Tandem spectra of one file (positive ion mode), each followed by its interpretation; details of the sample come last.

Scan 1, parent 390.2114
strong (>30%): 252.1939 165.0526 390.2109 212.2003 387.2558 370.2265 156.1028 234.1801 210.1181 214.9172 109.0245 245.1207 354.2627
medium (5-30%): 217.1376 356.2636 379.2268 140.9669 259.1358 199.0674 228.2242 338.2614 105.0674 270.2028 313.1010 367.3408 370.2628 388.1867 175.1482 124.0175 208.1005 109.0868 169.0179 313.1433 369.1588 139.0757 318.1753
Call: Ion formula probably C22H32NO3S+. This ion alone may not settle the call. RT = 3.5 min

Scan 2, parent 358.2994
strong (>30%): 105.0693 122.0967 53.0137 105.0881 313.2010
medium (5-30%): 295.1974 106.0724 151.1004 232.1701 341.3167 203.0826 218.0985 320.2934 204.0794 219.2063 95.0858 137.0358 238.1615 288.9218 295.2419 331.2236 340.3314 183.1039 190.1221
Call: Ion formula probably C20H40NO4+. This ion alone may not settle the call. RT = 9.0 min

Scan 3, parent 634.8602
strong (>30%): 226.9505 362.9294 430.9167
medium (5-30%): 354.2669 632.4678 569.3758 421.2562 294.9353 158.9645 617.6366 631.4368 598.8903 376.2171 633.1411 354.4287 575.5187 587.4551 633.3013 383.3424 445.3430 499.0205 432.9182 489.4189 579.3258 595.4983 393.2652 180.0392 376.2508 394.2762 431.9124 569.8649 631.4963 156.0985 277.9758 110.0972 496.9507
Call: Likely inorganic or metal-containing ion. A better scan would help confirm this. RT = 10.6 min

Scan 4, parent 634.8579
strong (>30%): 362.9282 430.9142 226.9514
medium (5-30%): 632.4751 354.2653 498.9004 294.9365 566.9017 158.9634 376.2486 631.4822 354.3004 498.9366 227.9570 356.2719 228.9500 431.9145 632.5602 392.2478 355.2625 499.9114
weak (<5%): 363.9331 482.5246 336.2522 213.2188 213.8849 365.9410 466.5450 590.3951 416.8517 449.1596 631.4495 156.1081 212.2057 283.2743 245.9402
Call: Likely inorganic or metal-containing ion. RT = 10.8 min

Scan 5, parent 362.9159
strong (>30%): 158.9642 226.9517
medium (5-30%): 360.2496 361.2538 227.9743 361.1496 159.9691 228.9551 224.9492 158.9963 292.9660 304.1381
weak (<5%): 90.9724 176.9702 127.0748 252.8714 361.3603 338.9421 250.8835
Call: Likely inorganic or metal-containing ion. RT = 11.0 min

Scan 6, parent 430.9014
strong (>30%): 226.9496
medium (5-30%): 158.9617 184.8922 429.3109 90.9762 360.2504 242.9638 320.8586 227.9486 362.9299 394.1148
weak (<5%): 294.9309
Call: Likely inorganic or metal-containing ion. RT = 11.1 min

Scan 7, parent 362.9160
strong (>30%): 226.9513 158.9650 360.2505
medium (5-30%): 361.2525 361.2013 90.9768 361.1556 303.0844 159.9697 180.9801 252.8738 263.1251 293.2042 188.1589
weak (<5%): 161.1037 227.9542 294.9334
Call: Likely inorganic or metal-containing ion. RT = 11.5 min

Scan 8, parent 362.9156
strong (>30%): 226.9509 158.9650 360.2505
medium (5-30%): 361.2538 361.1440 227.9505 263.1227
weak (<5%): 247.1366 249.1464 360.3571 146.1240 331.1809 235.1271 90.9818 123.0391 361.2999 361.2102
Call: Likely inorganic or metal-containing ion. RT = 11.5 min

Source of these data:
Sample origin: Cyanobacteria
Mass spectrometer: maXis
Preparation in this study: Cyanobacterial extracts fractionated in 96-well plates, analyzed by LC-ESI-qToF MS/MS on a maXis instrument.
Sample: method: LC-ESI-qToF MS/MS, maXis
Data set: Cyanobacteria
Repository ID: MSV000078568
